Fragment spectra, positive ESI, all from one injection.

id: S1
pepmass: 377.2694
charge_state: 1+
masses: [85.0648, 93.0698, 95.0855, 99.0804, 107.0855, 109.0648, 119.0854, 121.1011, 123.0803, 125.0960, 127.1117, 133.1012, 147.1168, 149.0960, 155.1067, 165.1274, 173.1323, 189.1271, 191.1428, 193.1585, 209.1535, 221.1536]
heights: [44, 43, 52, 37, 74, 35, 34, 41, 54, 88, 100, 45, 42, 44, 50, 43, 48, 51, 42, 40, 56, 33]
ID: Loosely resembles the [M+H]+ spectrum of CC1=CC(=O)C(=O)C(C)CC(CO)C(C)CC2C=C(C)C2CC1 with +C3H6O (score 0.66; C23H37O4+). Ranked ion formulas (unconfirmed): C23H37O4+ 0.90. If C23H37O4+: fragment formulas: 221.1536 C14H21O2+, 209.1535 C13H21O2+, 193.1585 C13H21O+, 191.1428 C13H19O+, 189.1271 C13H17O+, 173.1323 C13H17+, 165.1274 C11H17O+, 155.1067 C9H15O2+, 149.0960 C10H13O+, 147.1168 C11H15+, 133.1012 C10H13+, 127.1117 C8H15O+, 125.0960 C8H13O+, 123.0803 C8H11O+, 121.1011 C9H13+, 119.0854 C9H11+, 109.0648 C7H9O+, 107.0855 C8H11+, 99.0804 C6H11O+, 95.0855 C7H11+, 93.0698 C7H9+, 85.0648 C5H9O+. Observed at 4.6 min.

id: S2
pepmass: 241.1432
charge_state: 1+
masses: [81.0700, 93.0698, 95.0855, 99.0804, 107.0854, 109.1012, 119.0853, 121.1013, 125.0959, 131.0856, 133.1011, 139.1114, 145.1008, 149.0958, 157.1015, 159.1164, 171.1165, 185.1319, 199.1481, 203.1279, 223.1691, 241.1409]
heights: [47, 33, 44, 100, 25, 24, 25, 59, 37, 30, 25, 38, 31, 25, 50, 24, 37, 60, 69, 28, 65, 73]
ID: Ion formula probably C13H21O4+. This scan alone may not settle the call. (p = 0.79). Observed at 4.6 min.
Peak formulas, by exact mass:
  81.0700: C6H9+
  93.0698: C7H9+
  95.0855: C7H11+
  99.0804: C6H11O+
  107.0854: C8H11+
  109.1012: C8H13+
  119.0853: C9H11+
  121.1013: C9H13+
  125.0959: C8H13O+
  131.0856: C10H11+
  133.1011: C10H13+
  139.1114: C9H15O+
  145.1008: C11H13+ (loss of C2H8O4)
  149.0958: C10H13O+ (loss of C3H8O3)
  157.1015: C12H13+ (loss of CH8O4)
  159.1164: C12H15+ (loss of CH6O4)
  203.1279: C10H19O4+ (loss of C3H2)
  241.1409: precursor

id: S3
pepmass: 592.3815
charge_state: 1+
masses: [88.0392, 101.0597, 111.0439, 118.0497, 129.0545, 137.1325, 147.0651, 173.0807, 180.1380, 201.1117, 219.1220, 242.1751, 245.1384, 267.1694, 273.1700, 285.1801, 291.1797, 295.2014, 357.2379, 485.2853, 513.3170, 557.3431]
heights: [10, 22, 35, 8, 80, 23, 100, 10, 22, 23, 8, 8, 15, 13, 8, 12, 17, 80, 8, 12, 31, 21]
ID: Ion formula probably C28H54N3O10+. This ion alone may not settle the call. (p = 0.53). Observed at 4.6 min.
Peak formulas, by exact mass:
  88.0392: C3H6NO2+
  101.0597: C5H9O2+
  111.0439: C6H7O2+
  118.0497: C4H8NO3+
  129.0545: C6H9O3+
  137.1325: C10H17+
  147.0651: C6H11O4+
  173.0807: C8H13O4+
  180.1380: C11H18NO+
  201.1117: C10H17O4+
  219.1220: C10H19O5+
  242.1751: C13H24NO3+
  245.1384: C12H21O5+
  267.1694: C14H23N2O3+
  273.1700: C14H25O5+
  285.1801: C14H25N2O4+
  291.1797: C14H27O6+
  295.2014: C16H27N2O3+
  357.2379: C18H33N2O5+
  513.3170: C26H45N2O8+ (loss of C2H9NO2)
  557.3431: C28H49N2O9+ (loss of H2O + NH3)

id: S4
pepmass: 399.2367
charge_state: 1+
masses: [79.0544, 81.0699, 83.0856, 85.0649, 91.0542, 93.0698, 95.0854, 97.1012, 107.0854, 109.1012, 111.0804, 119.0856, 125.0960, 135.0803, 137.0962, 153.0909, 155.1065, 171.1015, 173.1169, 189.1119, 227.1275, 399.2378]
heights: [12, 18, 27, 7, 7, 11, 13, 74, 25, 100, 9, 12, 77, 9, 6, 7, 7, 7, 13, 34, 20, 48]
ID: C21H35O7+; most likely C21H34O7 as [M+H]+. No structure assigned. (p = 0.73). Observed at 4.6 min.
Peak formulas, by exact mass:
  79.0544: C6H7+
  81.0699: C6H9+
  83.0856: C6H11+
  85.0649: C5H9O+
  91.0542: C7H7+
  93.0698: C7H9+
  95.0854: C7H11+
  97.1012: C7H13+
  107.0854: C8H11+
  109.1012: C8H13+
  111.0804: C7H11O+
  119.0856: C9H11+
  125.0960: C8H13O+
  135.0803: C9H11O+
  137.0962: C9H13O+
  153.0909: C9H13O2+
  155.1065: C9H15O2+
  171.1015: C9H15O3+
  173.1169: C9H17O3+
  189.1119: C9H17O4+
  227.1275: C12H19O4+
  399.2378: precursor

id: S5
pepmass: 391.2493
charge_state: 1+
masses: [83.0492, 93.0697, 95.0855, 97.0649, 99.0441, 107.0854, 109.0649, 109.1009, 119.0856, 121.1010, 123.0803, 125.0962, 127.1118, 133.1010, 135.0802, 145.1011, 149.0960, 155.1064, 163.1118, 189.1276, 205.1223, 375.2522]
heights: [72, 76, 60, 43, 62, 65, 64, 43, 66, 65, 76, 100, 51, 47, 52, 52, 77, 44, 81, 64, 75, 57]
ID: Ion formula probably C23H35O5+. This scan alone may not settle the call. (p = 0.66). Observed at 4.6 min.
Peak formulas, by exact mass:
  83.0492: C5H7O+
  93.0697: C7H9+
  95.0855: C7H11+
  97.0649: C6H9O+
  99.0441: C5H7O2+
  107.0854: C8H11+
  109.0649: C7H9O+
  109.1009: C8H13+
  119.0856: C9H11+
  121.1010: C9H13+
  123.0803: C8H11O+
  125.0962: C8H13O+
  127.1118: C8H15O+
  133.1010: C10H13+
  135.0802: C9H11O+
  145.1011: C11H13+
  149.0960: C10H13O+
  155.1064: C9H15O2+
  163.1118: C11H15O+
  189.1276: C13H17O+
  205.1223: C13H17O2+

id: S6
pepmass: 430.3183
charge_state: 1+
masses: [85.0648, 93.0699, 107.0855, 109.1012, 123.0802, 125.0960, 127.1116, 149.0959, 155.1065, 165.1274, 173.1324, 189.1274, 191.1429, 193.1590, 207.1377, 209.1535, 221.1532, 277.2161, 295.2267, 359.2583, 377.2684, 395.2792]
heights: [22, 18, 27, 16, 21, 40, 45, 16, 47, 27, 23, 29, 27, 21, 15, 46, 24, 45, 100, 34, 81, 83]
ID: Fragments with one fitting formula: 173.1324 C13H17+, 165.1274 C11H17O+, 155.1065 C9H15O2+, 149.0959 C10H13O+, 127.1116 C8H15O+, 125.0960 C8H13O+, 123.0802 C8H11O+, 109.1012 C8H13+, 107.0855 C8H11+, 93.0699 C7H9+, 85.0648 C5H9O+. Observed at 4.6 min.

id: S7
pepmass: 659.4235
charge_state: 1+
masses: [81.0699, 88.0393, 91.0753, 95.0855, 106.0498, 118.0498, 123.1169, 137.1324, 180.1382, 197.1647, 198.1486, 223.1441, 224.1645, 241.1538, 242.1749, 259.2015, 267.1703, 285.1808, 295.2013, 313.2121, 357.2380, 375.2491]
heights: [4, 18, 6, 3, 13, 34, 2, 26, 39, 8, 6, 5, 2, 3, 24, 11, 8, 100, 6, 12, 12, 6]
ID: Ranked ion formulas (unconfirmed): C32H59N4O10+ 0.45. Fragments with one fitting formula: 137.1324 C10H17+, 118.0498 C4H8NO3+, 106.0498 C3H8NO3+, 91.0753 C4H11O2+, 88.0393 C3H6NO2+. Observed at 4.6 min.

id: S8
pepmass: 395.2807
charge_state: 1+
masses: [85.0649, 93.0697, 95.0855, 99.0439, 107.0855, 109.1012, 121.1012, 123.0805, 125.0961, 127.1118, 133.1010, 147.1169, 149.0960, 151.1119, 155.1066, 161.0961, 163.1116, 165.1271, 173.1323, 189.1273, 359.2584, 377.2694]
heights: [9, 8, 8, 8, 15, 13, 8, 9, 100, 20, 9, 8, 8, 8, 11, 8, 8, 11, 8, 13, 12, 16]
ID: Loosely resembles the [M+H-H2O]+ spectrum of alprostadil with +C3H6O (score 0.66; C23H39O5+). Ranked ion formulas (unconfirmed): C24H35N4O+ 0.45. Neutral losses: H2O to 377.2694, 2 H2O to 359.2584. Fragments with one fitting formula: 173.1323 C13H17+, 165.1271 C11H17O+, 163.1116 C11H15O+, 155.1066 C9H15O2+, 151.1119 C10H15O+, 149.0960 C10H13O+, 147.1169 C11H15+, 133.1010 C10H13+, 127.1118 C8H15O+, 125.0961 C8H13O+, 123.0805 C8H11O+, 121.1012 C9H13+, 109.1012 C8H13+, 107.0855 C8H11+, 99.0439 C5H7O2+, 95.0855 C7H11+, 93.0697 C7H9+, 85.0649 C5H9O+. Observed at 4.6 min.

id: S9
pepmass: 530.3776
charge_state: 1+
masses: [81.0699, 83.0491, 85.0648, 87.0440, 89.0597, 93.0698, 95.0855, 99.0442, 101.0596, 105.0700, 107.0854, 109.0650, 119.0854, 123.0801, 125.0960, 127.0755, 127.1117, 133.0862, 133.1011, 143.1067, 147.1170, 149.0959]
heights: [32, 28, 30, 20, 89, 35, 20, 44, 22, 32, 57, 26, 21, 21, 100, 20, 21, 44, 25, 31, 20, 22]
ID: Fragments with one fitting formula: 149.0959 C10H13O+, 147.1170 C11H15+, 143.1067 C8H15O2+, 133.1011 C10H13+, 133.0862 C6H13O3+, 127.1117 C8H15O+, 127.0755 C7H11O2+, 125.0960 C8H13O+, 123.0801 C8H11O+, 119.0854 C9H11+, 109.0650 C7H9O+, 107.0854 C8H11+, 105.0700 C8H9+, 101.0596 C5H9O2+, 99.0442 C5H7O2+, 95.0855 C7H11+, 93.0698 C7H9+, 89.0597 C4H9O2+, 87.0440 C4H7O2+, 85.0648 C5H9O+, 83.0491 C5H7O+, 81.0699 C6H9+. Commonly read as 133.0862 (polyethylene glycol unit), 89.0597 (polyethylene glycol unit), though other structures fit. Observed at 4.6 min.

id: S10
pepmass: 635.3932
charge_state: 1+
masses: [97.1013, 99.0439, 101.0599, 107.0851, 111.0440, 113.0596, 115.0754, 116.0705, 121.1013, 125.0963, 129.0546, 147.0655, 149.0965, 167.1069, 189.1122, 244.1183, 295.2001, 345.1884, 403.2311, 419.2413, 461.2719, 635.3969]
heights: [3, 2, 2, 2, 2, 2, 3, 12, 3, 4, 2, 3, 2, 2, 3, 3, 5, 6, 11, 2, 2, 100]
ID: Fragments with one fitting formula: 167.1069 C10H15O2+, 149.0965 C10H13O+, 147.0655 C6H11O4+, 129.0546 C6H9O3+, 125.0963 C8H13O+, 121.1013 C9H13+, 116.0705 C5H10NO2+, 115.0754 C6H11O2+, 113.0596 C6H9O2+, 111.0440 C6H7O2+, 107.0851 C8H11+, 101.0599 C5H9O2+, 99.0439 C5H7O2+, 97.1013 C7H13+. Observed at 4.7 min.

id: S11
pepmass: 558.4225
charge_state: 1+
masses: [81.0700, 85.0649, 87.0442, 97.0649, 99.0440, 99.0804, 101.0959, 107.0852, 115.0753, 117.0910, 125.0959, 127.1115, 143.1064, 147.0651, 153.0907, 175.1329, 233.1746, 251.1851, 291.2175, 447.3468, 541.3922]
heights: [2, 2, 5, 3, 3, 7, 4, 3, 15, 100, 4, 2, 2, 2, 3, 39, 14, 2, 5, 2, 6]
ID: [M+NH4]+ of C27H56O10; best candidate, uncertain: PPG (9), CC(O)COC(C)COC(C)COC(C)COC(C)COC(C)COC(C)COC(C)COC(C)CO. Class: Organooxygen compounds. (p = 0.65). Observed at 4.7 min.
Possible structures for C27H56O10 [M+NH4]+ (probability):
  PPG (9), CC(O)COC(C)COC(C)COC(C)COC(C)COC(C)COC(C)COC(C)COC(C)CO, p=65%
  other, p=35%
Peak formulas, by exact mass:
  87.0442: C4H7O2+
  99.0804: C6H11O+
  101.0959: C6H13O+
  115.0753: C6H11O2+
  117.0910: C6H13O2+
  175.1329: C9H19O3+
  233.1746: C12H25O4+
  291.2175: C15H31O5+

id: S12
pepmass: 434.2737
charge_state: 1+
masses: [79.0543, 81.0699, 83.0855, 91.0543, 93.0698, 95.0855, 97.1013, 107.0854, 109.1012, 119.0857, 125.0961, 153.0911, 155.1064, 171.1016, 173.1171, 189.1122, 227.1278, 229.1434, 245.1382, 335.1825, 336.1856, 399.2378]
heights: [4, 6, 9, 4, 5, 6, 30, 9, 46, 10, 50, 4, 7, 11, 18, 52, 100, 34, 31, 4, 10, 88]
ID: C21H40NO8+; most likely C21H36O8 as [M+NH4]+. No structure assigned. (p = 0.97). Observed at 4.7 min.
Peak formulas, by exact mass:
  81.0699: C6H9+
  83.0855: C6H11+
  93.0698: C7H9+
  95.0855: C7H11+
  97.1013: C7H13+
  107.0854: C8H11+
  109.1012: C8H13+
  119.0857: C9H11+
  125.0961: C8H13O+
  153.0911: C9H13O2+
  155.1064: C9H15O2+
  171.1016: C9H15O3+
  173.1171: C9H17O3+
  189.1122: C9H17O4+
  227.1278: C12H19O4+
  229.1434: C12H21O4+
  245.1382: C12H21O5+
  399.2378: C21H35O7+ (loss of H2O + NH3)

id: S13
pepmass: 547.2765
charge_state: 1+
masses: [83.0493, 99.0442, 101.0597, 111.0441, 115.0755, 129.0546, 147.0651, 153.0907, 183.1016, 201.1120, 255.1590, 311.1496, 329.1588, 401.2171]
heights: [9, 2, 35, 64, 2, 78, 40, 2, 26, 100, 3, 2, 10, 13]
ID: C26H43O12+; most likely C26H42O12 as [M+H]+. No structure assigned. Class: Carboxylic acids and derivatives. (p = 0.86). Observed at 4.7 min.
Possible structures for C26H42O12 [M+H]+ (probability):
  O=C(O)CCCCC(=O)OCCCCOC(=O)CCCCC(=O)OCCCCOC(=O)CCCCC(=O)O (in silico), p=16%
  other, p=84%
Peak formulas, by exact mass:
  83.0493: C5H7O+
  101.0597: C5H9O2+
  111.0441: C6H7O2+
  129.0546: C6H9O3+
  147.0651: C6H11O4+
  183.1016: C10H15O3+
  201.1120: C10H17O4+
  329.1588: C16H25O7+
  401.2171: C20H33O8+

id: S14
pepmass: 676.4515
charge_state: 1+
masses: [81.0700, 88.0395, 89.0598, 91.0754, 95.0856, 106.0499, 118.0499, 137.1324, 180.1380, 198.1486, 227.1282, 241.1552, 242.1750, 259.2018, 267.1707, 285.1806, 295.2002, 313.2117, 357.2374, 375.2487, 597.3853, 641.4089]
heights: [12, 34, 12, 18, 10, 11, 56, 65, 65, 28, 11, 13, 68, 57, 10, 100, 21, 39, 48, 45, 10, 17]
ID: Ranked ion formulas (unconfirmed): C35H63N3NaO8+ 0.57. If right, neutral C35H63N3O8, [M+Na]+. If C35H63N3NaO8+: fragments: 375.2487 C18H35N2O6+, 357.2374 C18H33N2O5+, 313.2117 C16H29N2O4+, 285.1806 C14H25N2O4+, 267.1707 C14H23N2O3+, 259.2018 C13H27N2O3+, 242.1750 C13H24NO3+, 241.1552 C12H21N2O3+, 227.1282 C12H19O4+, 198.1486 C11H20NO2+, 180.1380 C11H18NO+, 137.1324 C10H17+, 118.0499 C4H8NO3+, 106.0499 C3H8NO3+, 95.0856 C7H11+, 91.0754 C4H11O2+, 88.0395 C3H6NO2+, 81.0700 C6H9+. Observed at 4.7 min.

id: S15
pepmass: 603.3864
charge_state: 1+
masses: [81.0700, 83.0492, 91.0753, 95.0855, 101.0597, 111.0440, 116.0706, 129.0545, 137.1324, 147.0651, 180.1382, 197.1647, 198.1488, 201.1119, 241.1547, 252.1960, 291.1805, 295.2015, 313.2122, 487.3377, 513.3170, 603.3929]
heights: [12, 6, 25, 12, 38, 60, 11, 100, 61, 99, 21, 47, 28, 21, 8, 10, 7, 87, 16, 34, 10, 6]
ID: Ion formula probably C30H55N2O10+. This ion alone may not settle the call. (p = 0.51). Observed at 4.7 min.
Peak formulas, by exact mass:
  81.0700: C6H9+
  83.0492: C5H7O+
  91.0753: C4H11O2+
  95.0855: C7H11+
  101.0597: C5H9O2+
  111.0440: C6H7O2+
  116.0706: C5H10NO2+
  129.0545: C6H9O3+
  137.1324: C10H17+
  147.0651: C6H11O4+
  180.1382: C11H18NO+
  197.1647: C11H21N2O+
  198.1488: C11H20NO2+
  201.1119: C10H17O4+
  241.1547: C12H21N2O3+
  252.1960: C15H26NO2+
  291.1805: C14H27O6+
  295.2015: C16H27N2O3+
  313.2122: C16H29N2O4+
  487.3377: C25H47N2O7+
  513.3170: C26H45N2O8+ (loss of C4H10O2)

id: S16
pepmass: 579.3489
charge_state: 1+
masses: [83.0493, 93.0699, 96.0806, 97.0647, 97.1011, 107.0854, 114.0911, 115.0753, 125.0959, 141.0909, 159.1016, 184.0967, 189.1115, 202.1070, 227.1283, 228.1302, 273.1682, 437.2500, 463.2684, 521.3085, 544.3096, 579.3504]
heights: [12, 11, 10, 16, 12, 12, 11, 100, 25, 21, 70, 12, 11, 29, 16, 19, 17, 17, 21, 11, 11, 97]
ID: Fragments with one fitting formula: 159.1016 C8H15O3+, 141.0909 C8H13O2+, 125.0959 C8H13O+, 115.0753 C6H11O2+, 114.0911 C6H12NO+, 107.0854 C8H11+, 97.1011 C7H13+, 97.0647 C6H9O+, 96.0806 C6H10N+, 93.0699 C7H9+, 83.0493 C5H7O+. Observed at 4.7 min.

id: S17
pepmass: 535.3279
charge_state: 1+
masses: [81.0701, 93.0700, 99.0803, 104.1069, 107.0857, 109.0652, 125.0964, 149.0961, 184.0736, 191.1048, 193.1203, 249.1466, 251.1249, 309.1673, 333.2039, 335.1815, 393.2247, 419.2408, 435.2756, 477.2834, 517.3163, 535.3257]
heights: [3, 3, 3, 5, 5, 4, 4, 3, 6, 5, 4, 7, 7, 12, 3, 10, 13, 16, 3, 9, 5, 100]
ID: Neutral losses: H2O to 517.3163. Fragments with one fitting formula: 149.0961 C10H13O+, 125.0964 C8H13O+, 109.0652 C7H9O+, 107.0857 C8H11+, 104.1069 C5H14NO+, 99.0803 C6H11O+, 93.0700 C7H9+, 81.0701 C6H9+. Commonly read as 104.1069 (choline), though other structures fit. Observed at 4.7 min.

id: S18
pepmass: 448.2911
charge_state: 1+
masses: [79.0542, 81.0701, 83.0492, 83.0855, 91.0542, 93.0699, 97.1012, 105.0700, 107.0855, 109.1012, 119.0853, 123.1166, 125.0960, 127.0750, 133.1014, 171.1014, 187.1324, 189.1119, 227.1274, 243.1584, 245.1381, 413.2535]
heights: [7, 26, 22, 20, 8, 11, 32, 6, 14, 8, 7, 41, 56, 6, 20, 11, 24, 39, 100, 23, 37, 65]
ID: Ion formula probably C22H42NO8+. Observed at 4.7 min.
Peak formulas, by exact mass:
  79.0542: C6H7+
  81.0701: C6H9+
  83.0492: C5H7O+
  83.0855: C6H11+
  91.0542: C7H7+
  93.0699: C7H9+
  97.1012: C7H13+
  105.0700: C8H9+
  107.0855: C8H11+
  109.1012: C8H13+
  119.0853: C9H11+
  123.1166: C9H15+
  125.0960: C8H13O+
  127.0750: C7H11O2+
  133.1014: C10H13+
  171.1014: C9H15O3+
  187.1324: C10H19O3+
  189.1119: C9H17O4+
  227.1274: C12H19O4+
  243.1584: C13H23O4+
  245.1381: C12H21O5+
  413.2535: C22H37O7+ (loss of H2O + NH3)

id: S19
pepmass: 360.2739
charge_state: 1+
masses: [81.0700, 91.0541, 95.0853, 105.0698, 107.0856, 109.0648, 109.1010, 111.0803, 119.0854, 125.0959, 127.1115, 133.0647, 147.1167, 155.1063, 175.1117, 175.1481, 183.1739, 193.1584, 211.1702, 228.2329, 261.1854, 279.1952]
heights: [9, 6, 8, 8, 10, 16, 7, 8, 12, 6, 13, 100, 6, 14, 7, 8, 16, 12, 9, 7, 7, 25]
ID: Ion formula probably C19H38NO5+. This ion alone may not settle the call. (p = 0.60). Observed at 4.8 min.
Peak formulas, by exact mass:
  81.0700: C6H9+
  91.0541: C7H7+
  95.0853: C7H11+
  105.0698: C8H9+
  107.0856: C8H11+
  109.0648: C7H9O+
  109.1010: C8H13+
  111.0803: C7H11O+
  119.0854: C9H11+
  125.0959: C8H13O+
  127.1115: C8H15O+
  133.0647: C9H9O+
  147.1167: C11H15+
  155.1063: C9H15O2+
  175.1117: C12H15O+
  175.1481: C13H19+
  183.1739: C12H23O+
  193.1584: C13H21O+
  211.1702: C13H23O2+
  228.2329: C14H30NO+
  261.1854: C17H25O2+ (loss of C2H13NO3)
  279.1952: C17H27O3+ (loss of C2H11NO2)

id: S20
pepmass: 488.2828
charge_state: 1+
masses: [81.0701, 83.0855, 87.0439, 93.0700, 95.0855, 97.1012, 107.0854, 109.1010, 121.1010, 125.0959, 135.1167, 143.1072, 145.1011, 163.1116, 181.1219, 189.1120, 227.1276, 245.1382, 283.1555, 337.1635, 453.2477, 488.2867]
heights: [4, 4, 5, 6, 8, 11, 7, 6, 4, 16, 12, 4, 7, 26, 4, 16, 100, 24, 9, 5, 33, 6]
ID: Fragments with one fitting formula: 163.1116 C11H15O+, 145.1011 C11H13+, 135.1167 C10H15+, 125.0959 C8H13O+, 109.1010 C8H13+, 107.0854 C8H11+, 97.1012 C7H13+, 95.0855 C7H11+, 93.0700 C7H9+, 87.0439 C4H7O2+. Observed at 4.8 min.

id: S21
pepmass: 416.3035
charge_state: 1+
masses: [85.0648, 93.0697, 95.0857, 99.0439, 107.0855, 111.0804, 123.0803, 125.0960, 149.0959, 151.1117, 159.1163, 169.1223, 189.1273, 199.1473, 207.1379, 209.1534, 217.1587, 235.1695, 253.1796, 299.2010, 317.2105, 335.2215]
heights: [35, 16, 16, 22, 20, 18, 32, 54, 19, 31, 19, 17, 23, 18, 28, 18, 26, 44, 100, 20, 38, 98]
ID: Fragments with one fitting formula: 169.1223 C10H17O2+, 159.1163 C12H15+, 151.1117 C10H15O+, 149.0959 C10H13O+, 125.0960 C8H13O+, 123.0803 C8H11O+, 111.0804 C7H11O+, 107.0855 C8H11+, 99.0439 C5H7O2+, 95.0857 C7H11+, 93.0697 C7H9+, 85.0648 C5H9O+. Observed at 4.8 min.

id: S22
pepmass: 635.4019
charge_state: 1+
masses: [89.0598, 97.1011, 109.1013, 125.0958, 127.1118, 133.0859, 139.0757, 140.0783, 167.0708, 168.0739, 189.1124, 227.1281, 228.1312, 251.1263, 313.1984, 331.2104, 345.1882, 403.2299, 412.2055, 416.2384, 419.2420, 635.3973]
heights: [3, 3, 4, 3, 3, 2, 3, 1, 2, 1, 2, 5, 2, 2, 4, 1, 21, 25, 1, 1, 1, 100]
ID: Fragments with one fitting formula: 167.0708 C9H11O3+, 139.0757 C8H11O2+, 133.0859 C6H13O3+, 127.1118 C8H15O+, 125.0958 C8H13O+, 109.1013 C8H13+, 97.1011 C7H13+, 89.0598 C4H9O2+. Observed at 4.8 min.

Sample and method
Source given for the study: Homo sapiens
MS platform: Q Exactive
Study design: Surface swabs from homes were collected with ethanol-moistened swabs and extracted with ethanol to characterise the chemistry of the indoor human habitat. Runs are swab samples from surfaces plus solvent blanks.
Setting: house
Material: surface swab
Extract: ethanol
Project: Homechem LCMS data
Accession: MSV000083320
